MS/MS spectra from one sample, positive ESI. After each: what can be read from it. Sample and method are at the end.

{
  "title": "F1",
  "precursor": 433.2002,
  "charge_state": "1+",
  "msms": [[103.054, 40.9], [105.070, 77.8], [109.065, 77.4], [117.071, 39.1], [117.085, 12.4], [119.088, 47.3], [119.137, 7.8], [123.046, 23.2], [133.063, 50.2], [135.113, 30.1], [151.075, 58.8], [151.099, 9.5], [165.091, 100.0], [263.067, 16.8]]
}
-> Small ions: 109.065 C7H9O+, 105.070 C8H9+, 103.054 C8H7+. RT = 3.5 min

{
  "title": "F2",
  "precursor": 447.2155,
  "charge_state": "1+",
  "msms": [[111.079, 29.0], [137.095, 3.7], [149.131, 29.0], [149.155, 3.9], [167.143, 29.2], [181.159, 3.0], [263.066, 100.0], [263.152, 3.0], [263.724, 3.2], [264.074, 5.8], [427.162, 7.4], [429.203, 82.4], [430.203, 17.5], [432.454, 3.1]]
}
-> Precursor loses H2O to 429.203. Formula candidates: C26H32NaO5+ (score 0.49, explains 64%). RT = 3.7 min

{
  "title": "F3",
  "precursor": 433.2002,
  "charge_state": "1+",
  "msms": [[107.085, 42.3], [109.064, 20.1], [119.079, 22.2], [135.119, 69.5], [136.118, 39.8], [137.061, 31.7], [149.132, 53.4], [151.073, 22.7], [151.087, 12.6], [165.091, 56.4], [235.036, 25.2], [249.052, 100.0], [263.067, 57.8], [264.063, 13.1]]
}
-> Small ions: 149.132 C11H17+. RT = 3.5 min

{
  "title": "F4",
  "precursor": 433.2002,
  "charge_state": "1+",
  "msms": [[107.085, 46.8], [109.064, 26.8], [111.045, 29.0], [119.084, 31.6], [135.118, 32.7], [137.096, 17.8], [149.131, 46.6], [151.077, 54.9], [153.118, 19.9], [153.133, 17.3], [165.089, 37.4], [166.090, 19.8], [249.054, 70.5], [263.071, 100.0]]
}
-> Small ions: 111.045 C6H7O2+, 107.085 C8H11+. RT = 3.5 min

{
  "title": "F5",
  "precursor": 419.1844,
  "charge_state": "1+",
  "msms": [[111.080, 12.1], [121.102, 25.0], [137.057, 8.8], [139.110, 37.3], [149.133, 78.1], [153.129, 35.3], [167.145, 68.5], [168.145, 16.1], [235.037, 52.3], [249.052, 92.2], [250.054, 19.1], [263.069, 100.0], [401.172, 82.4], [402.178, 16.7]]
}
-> Precursor loses H2O to 401.172. Small ions: 149.133 C11H17+, 121.102 C9H13+. Formula candidates: C24H28NaO5+ (score 0.29, explains 66%). RT = 3.3 min

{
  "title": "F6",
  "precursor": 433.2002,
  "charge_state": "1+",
  "msms": [[105.072, 58.9], [107.082, 48.4], [109.053, 26.3], [109.101, 52.1, "C8H13+"], [111.040, 23.5, "C4H8NaO2+"], [117.073, 14.9], [119.083, 55.5], [121.098, 21.4], [123.042, 14.8, "C5H8NaO2+"], [123.079, 19.8, "C6H12NaO+"], [137.084, 22.0], [151.015, 17.4], [165.092, 100.0], [263.068, 23.5]]
}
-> Best ion formula, uncertain: C25H30NaO5+. (p = 0.59). RT = 3.5 min

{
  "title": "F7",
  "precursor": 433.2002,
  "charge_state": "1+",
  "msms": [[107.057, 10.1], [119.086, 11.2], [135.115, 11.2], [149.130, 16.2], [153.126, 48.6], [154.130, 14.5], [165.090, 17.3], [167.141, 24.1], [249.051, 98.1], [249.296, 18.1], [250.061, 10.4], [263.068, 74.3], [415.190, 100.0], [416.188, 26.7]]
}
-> Small ions: 119.086 C9H11+. RT = 3.5 min

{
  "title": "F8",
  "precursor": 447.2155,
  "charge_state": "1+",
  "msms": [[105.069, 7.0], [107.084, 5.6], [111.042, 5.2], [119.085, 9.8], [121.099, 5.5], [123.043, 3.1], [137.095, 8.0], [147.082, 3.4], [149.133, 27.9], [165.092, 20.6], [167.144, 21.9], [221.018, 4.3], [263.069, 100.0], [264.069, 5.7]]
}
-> Small ions: 149.133 C11H17+, 119.085 C9H11+, 105.069 C8H9+. RT = 3.7 min

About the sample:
Species: Salinispora pacifica
Instrument: 6520 Quadrupole Time-of-Flight LC/MS
Study design: Twenty-one Salinispora strains were grown in A1 medium in triplicate and extracted with ethyl acetate after 7 and 12 days of culture. The study profiles chemical diversity (chemotyping) across species and strains, with medium blanks as controls.
Time: day 7
Extract: ethyl acetate
Setting: isolation site: Hawaii
Medium: A1 medium
Strain: CNT_855
Data set: Salinispora chemotyping project
